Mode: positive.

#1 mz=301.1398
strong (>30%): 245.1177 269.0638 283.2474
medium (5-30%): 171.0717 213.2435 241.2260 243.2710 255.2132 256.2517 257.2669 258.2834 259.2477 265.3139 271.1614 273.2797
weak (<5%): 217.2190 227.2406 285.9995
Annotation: The ion is C16H22NaO4+. This ion alone may not settle the call. Much of the strong signal is not assigned to this ion. Retention 12.0 min.

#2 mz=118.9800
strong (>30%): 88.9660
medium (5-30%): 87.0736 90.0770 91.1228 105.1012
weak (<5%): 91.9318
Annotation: Reads as inorganic or metal-containing ion. A better scan would help confirm this. (p = 0.78). Retention 11.9 min.

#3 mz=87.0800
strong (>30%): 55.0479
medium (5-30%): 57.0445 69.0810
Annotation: Best ion formula, uncertain: C5H11O+. A better scan would help confirm this. Much of the strong signal is not assigned to this ion. Retention 11.9 min.

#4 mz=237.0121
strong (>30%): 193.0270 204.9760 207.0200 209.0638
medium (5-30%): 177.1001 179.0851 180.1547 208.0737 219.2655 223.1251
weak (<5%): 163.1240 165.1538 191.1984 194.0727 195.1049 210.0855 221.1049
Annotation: Reads as inorganic or metal-containing ion. A better scan would help confirm this. (p = 0.57). Retention 11.9 min.

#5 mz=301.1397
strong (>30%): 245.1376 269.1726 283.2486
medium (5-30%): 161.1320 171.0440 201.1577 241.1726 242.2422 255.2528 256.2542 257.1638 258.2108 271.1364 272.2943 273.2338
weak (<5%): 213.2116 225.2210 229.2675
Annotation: The ion is C16H22NaO4+. This ion alone may not settle the call. Much of the strong signal is not assigned to this ion. Retention 12.0 min.

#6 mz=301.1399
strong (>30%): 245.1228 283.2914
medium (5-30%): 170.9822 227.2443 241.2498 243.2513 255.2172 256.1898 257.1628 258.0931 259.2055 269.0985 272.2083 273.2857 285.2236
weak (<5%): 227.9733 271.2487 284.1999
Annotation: Best ion formula, uncertain: C16H22NaO4+. This ion alone may not settle the call. Much of the strong signal is not assigned to this ion. Retention 11.9 min.

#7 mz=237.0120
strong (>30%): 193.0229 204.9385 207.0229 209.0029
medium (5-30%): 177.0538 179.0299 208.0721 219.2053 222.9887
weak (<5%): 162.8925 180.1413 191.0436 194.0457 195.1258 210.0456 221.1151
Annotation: Reads as inorganic or metal-containing ion. A better scan would help confirm this. (p = 0.78). Retention 12.0 min.

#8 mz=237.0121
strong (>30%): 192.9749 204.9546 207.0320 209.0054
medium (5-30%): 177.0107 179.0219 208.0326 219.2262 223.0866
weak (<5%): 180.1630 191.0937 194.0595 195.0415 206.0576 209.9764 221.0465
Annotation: Reads as inorganic or metal-containing ion. A better scan would help confirm this. (p = 0.78). Retention 12.0 min.

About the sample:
Source: Homo sapiens
Instrument: LTQ Orbitrap Velos (Thermo Scientific)
Sample: material: maternal plasma
Dataset: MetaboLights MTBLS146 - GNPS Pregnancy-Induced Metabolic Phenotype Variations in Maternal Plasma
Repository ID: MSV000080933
